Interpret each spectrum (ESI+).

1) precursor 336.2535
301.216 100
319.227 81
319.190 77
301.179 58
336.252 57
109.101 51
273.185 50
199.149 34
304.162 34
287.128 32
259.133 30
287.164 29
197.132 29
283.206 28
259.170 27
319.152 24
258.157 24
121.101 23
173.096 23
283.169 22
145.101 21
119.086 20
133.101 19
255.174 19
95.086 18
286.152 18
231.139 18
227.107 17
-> Composition C20H34NO3+; not identified further. A better scan would help confirm this. tR 9.7 min.

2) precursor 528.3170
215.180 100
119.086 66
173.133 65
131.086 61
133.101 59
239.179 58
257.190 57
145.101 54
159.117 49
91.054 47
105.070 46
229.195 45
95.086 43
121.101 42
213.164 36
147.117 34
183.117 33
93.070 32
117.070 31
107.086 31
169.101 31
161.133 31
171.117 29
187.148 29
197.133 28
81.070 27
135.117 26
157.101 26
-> Ion formula probably C27H46NO9+. (p = 0.60). tR 9.7 min.
Annotated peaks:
- 81.070 = C6H9+
- 91.054 = C7H7+
- 93.070 = C7H9+
- 95.086 = C7H11+
- 105.070 = C8H9+
- 107.086 = C8H11+
- 117.070 = C9H9+
- 119.086 = C9H11+
- 121.101 = C9H13+
- 131.086 = C10H11+
- 133.101 = C10H13+
- 135.117 = C10H15+
- 145.101 = C11H13+
- 147.117 = C11H15+
- 157.101 = C12H13+
- 159.117 = C12H15+
- 161.133 = C12H17+
- 169.101 = C13H13+
- 171.117 = C13H15+
- 173.133 = C13H17+
- 183.117 = C14H15+
- 187.148 = C14H19+
- 197.133 = C15H17+
- 213.164 = C16H21+
- 215.180 = C16H23+
- 229.195 = C17H25+
- 239.179 = C18H23+
- 257.190 = C18H25O+

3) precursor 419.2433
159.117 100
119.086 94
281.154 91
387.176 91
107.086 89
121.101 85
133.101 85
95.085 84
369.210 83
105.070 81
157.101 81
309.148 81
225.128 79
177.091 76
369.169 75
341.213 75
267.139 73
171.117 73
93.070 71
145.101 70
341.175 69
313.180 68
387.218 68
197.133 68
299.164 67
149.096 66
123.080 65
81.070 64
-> Ion formula probably C24H35O6+. (p = 0.78). tR 9.7 min.
Annotated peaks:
- 81.070 = C6H9+
- 93.070 = C7H9+
- 95.085 = C7H11+
- 105.070 = C8H9+
- 107.086 = C8H11+
- 119.086 = C9H11+
- 121.101 = C9H13+
- 123.080 = C8H11O+
- 133.101 = C10H13+
- 145.101 = C11H13+
- 149.096 = C10H13O+
- 157.101 = C12H13+
- 159.117 = C12H15+
- 171.117 = C13H15+
- 177.091 = C11H13O2+
- 197.133 = C15H17+
- 225.128 = C16H17O+ (loss of C8H18O5)
- 299.164 = C19H23O3+ (loss of C5H12O3)
- 313.180 = C20H25O3+ (loss of C4H10O3)
- 341.175 = C21H25O4+ (loss of C3H10O2)
- 341.213 = C22H29O3+ (loss of C2H6O3)
- 387.218 = C23H31O5+ (loss of CH4O)

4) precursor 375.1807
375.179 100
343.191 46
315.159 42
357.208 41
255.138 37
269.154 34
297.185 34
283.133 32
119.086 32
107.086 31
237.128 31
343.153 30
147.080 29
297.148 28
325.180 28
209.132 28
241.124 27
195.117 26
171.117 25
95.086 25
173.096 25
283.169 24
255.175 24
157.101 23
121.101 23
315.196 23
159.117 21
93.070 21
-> Composition C21H27O6+; not identified further. (p = 0.99). tR 9.7 min.
Annotated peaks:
- 93.070 = C7H9+
- 95.086 = C7H11+
- 107.086 = C8H11+
- 119.086 = C9H11+
- 121.101 = C9H13+
- 147.080 = C10H11O+
- 157.101 = C12H13+
- 159.117 = C12H15+
- 171.117 = C13H15+
- 173.096 = C12H13O+
- 195.117 = C15H15+ (loss of C6H12O6)
- 209.132 = C16H17+ (loss of C5H10O6)
- 237.128 = C17H17O+ (loss of C4H10O5)
- 255.138 = C17H19O2+ (loss of C4H8O4)
- 255.175 = C18H23O+ (loss of C3H4O5)
- 269.154 = C18H21O2+ (loss of C3H6O4)
- 283.133 = C18H19O3+ (loss of C3H8O3)
- 283.169 = C19H23O2+ (loss of C2H4O4)
- 297.148 = C19H21O3+ (loss of C2H6O3)
- 297.185 = C20H25O2+ (loss of CH2O4)
- 315.159 = C19H23O4+ (loss of C2H4O2)
- 343.153 = C20H23O5+ (loss of CH4O)
- 375.179 = C21H27O6+ precursor

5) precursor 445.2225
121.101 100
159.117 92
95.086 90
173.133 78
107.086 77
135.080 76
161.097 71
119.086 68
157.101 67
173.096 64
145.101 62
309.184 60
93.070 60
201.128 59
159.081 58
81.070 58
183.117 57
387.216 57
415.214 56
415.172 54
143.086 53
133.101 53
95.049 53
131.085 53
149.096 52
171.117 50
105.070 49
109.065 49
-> Ion formula probably C25H33O7+. (p = 0.81). tR 9.6 min.
Annotated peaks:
- 81.070 = C6H9+
- 93.070 = C7H9+
- 95.049 = C6H7O+
- 95.086 = C7H11+
- 105.070 = C8H9+
- 107.086 = C8H11+
- 109.065 = C7H9O+
- 119.086 = C9H11+
- 121.101 = C9H13+
- 131.085 = C10H11+
- 133.101 = C10H13+
- 135.080 = C9H11O+
- 143.086 = C11H11+
- 145.101 = C11H13+
- 149.096 = C10H13O+
- 157.101 = C12H13+
- 159.081 = C11H11O+
- 159.117 = C12H15+
- 161.097 = C11H13O+
- 171.117 = C13H15+
- 173.096 = C12H13O+
- 173.133 = C13H17+
- 183.117 = C14H15+
- 201.128 = C14H17O+
- 309.184 = C21H25O2+ (loss of C4H8O5)
- 387.216 = C23H31O5+ (loss of C2H2O2)

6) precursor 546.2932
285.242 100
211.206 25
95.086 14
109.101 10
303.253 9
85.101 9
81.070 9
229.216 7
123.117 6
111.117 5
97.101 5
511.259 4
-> Tentatively the lipid SQMG 14:0 (C23H44O11S, [M+NH4]+). (p = 0.67). tR 9.6 min.
Annotated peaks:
- 81.070 = C6H9+
- 85.101 = C6H13+
- 95.086 = C7H11+
- 97.101 = C7H13+
- 109.101 = C8H13+
- 111.117 = C8H15+
- 123.117 = C9H15+
- 211.206 = C14H27O+
- 229.216 = C14H29O2+
- 285.242 = C17H33O3+
- 303.253 = C17H35O4+
- 511.259 = C23H43O10S+ (loss of H2O + NH3)

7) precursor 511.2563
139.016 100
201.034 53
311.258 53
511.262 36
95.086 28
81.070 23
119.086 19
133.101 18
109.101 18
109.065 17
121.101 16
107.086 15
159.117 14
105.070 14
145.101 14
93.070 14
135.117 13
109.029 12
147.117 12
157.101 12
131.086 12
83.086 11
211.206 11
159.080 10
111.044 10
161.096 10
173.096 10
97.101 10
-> Ion formula probably C23H43O10S+. A better scan would help confirm this. (p = 0.63). tR 9.7 min.
Annotated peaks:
- 81.070 = C6H9+
- 83.086 = C6H11+
- 93.070 = C7H9+
- 95.086 = C7H11+
- 97.101 = C7H13+
- 105.070 = C8H9+
- 107.086 = C8H11+
- 109.029 = C6H5O2+
- 109.065 = C7H9O+
- 109.101 = C8H13+
- 111.044 = C6H7O2+
- 119.086 = C9H11+
- 121.101 = C9H13+
- 131.086 = C10H11+
- 133.101 = C10H13+
- 135.117 = C10H15+
- 145.101 = C11H13+
- 147.117 = C11H15+
- 157.101 = C12H13+
- 159.080 = C11H11O+
- 159.117 = C12H15+
- 161.096 = C11H13O+
- 173.096 = C12H13O+
- 211.206 = C14H27O+
- 311.258 = C19H35O3+ (loss of C4H8O7S)
- 511.262 = C23H43O10S+ precursor

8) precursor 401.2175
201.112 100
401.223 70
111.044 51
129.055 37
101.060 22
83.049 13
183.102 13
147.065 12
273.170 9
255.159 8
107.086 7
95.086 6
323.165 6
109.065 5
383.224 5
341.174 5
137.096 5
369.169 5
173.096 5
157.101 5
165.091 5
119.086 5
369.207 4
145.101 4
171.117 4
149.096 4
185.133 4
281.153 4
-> The ion at 201.112 would be the monomer if this is a proton-bound dimer. Formula candidates: C20H33O8+, score 0.70. Top candidate: [M+H]+ of C20H32O8. Assuming C20H33O8+: main product ions: 281.153 C19H21O2+, 273.170 C14H25O5+, 255.159 C14H23O4+, 201.112 C10H17O4+, 185.133 C14H17+, 183.102 C10H15O3+, 173.096 C12H13O+, 171.117 C13H15+, 165.091 C10H13O2+, 157.101 C12H13+, 149.096 C10H13O+, 147.065 C6H11O4+, 145.101 C11H13+, 137.096 C9H13O+, 129.055 C6H9O3+, 119.086 C9H11+, 111.044 C6H7O2+, 109.065 C7H9O+, 107.086 C8H11+, 101.060 C5H9O2+, 95.086 C7H11+, 83.049 C5H7O+. tR 9.7 min.

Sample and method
Source given for the study: environmental samples
Mass spectrometer: Q Exactive
Material: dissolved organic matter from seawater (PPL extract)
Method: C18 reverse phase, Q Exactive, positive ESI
Extract: solid phase extraction (PPL), methanol
Project: Lab ETNP 2017 and 2018
Repository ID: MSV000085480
